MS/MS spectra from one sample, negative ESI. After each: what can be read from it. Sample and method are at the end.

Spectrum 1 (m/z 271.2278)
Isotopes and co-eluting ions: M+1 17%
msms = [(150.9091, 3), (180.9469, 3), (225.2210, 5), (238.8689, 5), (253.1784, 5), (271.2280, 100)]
The ion is C16H31O3-. RT 19.9 min. CE 25.

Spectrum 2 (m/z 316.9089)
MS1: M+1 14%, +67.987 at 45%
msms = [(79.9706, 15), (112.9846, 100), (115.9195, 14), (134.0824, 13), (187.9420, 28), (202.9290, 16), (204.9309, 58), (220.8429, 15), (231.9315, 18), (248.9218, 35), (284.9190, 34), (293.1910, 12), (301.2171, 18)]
Reads as inorganic or metal-containing ion. (p = 0.80). RT 19.9 min. CE 25.

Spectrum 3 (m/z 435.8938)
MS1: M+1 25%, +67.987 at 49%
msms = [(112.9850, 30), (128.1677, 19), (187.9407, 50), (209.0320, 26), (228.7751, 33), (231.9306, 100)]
Reads as inorganic or metal-containing ion. (p = 0.80). RT 19.9 min. CE 25.

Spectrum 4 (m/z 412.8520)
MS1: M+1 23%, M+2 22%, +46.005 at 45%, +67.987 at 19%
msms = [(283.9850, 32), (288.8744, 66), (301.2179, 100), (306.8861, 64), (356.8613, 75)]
Reads as inorganic or metal-containing ion. (p = 0.80). RT 19.9 min. CE 25.

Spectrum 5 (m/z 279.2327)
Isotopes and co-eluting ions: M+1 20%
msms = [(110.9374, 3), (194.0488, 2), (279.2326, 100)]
The ion is C18H31O2-. May be an in-source fragment. RT 19.9 min. CE 25.

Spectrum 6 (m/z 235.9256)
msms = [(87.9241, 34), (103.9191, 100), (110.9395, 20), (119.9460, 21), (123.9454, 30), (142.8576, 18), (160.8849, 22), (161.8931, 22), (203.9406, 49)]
Reads as inorganic or metal-containing ion. (p = 0.80) The spectrum may be mixed. RT 19.9 min. CE 25.

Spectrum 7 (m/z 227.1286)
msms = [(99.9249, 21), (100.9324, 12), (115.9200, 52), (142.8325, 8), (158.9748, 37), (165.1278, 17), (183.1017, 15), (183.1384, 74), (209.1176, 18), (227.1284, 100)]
A weak lead: FA 12:2;O2, C12H20O4, [M-H]-. The spectrum may be mixed. RT 19.9 min. CE 25.

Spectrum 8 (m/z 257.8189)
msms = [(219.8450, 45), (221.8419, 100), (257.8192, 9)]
Reads as inorganic or metal-containing ion. (p = 0.80). RT 19.9 min. CE 25.

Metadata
Acquired on: Thermo Q Exactive Plus Orbitrap
Preparation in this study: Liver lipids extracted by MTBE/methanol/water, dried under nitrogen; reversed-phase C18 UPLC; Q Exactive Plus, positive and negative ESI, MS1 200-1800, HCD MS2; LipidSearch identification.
Method: negative mode, reversed phase C18
Run type: pooled QC
This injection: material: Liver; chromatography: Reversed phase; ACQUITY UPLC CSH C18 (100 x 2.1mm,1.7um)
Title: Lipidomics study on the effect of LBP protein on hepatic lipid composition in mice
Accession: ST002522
